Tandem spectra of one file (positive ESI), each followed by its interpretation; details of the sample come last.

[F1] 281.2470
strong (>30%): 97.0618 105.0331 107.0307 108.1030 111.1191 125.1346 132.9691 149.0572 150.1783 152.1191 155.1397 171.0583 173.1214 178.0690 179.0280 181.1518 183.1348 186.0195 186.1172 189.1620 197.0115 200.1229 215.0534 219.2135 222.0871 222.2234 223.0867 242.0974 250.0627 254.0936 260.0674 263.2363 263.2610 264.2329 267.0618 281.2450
Ion formula probably C18H33O2+. Much of the strong signal is not assigned to this ion. Retention 5.6 min.

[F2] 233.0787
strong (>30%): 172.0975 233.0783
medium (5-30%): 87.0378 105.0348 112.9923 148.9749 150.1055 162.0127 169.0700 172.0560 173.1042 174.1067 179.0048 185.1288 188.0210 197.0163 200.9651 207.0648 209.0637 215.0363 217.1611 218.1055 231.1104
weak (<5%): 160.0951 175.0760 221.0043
Ion formula probably C11H14NaO4+. This ion alone may not settle the call. Much of the strong signal is not assigned to this ion. Retention 5.6 min.

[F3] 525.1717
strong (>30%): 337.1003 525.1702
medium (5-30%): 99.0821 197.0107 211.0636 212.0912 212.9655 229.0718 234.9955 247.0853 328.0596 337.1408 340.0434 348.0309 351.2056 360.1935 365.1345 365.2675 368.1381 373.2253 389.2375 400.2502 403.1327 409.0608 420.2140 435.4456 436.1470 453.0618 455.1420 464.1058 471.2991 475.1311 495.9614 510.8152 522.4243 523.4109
The ion is C26H30NaO10+. This ion alone may not settle the call. Retention 5.7 min.

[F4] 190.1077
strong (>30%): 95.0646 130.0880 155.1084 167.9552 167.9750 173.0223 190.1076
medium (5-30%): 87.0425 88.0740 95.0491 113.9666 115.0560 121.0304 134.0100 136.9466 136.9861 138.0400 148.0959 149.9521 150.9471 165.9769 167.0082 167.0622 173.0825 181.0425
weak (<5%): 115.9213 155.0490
Ion formula probably C8H16NO4+. Much of the strong signal is not assigned to this ion. Retention 5.7 min.

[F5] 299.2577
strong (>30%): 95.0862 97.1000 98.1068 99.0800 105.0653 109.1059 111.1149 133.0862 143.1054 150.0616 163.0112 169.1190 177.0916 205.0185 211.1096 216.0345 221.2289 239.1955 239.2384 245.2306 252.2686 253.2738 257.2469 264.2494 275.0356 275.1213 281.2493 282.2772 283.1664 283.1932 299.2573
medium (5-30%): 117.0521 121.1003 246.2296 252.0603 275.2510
Ion formula probably C18H35O3+. Much of the strong signal is not assigned to this ion. Retention 5.7 min.

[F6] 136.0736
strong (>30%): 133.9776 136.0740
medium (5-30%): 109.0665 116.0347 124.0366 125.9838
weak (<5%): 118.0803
Ion formula probably C6H11NNaO+. This ion alone may not settle the call. Retention 5.7 min.

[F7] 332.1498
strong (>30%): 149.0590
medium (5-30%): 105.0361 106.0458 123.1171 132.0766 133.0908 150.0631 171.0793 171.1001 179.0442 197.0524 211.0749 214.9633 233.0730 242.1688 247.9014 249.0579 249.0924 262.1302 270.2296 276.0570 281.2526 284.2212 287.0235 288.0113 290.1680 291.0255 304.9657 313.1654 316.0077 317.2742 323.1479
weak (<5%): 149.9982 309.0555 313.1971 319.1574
Ion formula probably C18H22NO5+. (p = 0.78). Retention 5.7 min.

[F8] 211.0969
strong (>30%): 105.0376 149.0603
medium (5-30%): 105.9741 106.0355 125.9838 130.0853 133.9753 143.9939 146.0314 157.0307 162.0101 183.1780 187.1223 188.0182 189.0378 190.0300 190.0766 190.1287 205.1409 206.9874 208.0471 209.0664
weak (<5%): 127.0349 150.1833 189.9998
Ion formula probably C11H15O4+. Much of the strong signal is not assigned to this ion. Retention 5.7 min.

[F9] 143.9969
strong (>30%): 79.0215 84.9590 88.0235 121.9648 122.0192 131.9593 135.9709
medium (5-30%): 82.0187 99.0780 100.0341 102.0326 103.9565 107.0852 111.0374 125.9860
Reads as inorganic or metal-containing ion. A better scan would help confirm this. (p = 0.73). Retention 5.8 min.

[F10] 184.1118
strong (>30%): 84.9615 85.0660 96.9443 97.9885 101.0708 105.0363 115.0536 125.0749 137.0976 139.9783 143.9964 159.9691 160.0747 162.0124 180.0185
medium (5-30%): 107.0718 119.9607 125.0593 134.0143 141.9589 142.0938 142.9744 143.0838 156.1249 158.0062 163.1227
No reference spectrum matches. Formula: undetermined. Fragments with one fitting formula: 137.0976 C9H13O+. Retention 5.8 min.

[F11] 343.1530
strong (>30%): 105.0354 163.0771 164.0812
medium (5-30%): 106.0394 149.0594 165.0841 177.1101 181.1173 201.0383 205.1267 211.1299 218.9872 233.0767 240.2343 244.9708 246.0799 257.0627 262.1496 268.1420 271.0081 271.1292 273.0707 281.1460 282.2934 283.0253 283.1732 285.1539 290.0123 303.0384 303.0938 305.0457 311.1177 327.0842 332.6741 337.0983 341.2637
Ion formula probably C20H23O5+. Much of the strong signal is not assigned to this ion. Retention 5.8 min.

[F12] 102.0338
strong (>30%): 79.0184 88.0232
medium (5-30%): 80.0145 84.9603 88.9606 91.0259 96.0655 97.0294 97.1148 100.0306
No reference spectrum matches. Formula: undetermined. Retention 5.8 min.

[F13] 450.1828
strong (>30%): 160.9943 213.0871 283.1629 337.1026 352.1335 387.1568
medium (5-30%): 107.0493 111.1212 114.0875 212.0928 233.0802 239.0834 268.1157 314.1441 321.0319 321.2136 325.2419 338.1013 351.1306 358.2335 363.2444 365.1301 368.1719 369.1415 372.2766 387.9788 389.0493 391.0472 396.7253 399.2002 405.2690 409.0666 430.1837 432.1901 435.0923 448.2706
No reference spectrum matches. Candidate ion formulas, none certain: C17H34NNaO9P+ (76% of fragment height). Retention 5.9 min.

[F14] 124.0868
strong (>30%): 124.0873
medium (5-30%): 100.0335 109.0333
Ion formula probably C6H10N3+. Retention 5.9 min.

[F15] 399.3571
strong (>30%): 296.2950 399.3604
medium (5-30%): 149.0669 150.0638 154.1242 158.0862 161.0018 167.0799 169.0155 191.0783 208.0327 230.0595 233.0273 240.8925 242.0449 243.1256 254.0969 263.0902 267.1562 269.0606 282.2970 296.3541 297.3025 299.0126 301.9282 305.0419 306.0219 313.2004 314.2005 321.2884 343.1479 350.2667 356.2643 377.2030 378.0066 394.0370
Ion formula probably C23H47N2O3+. Retention 6.0 min.

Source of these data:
Organism or sample type: Homo sapiens
MS platform: maXis (Bruker Daltonics maXis series)
Preparation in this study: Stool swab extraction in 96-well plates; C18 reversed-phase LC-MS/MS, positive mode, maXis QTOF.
Material: human stool
Title: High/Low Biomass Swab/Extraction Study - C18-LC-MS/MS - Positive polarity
Keywords: HighBiomass, LowBiomass
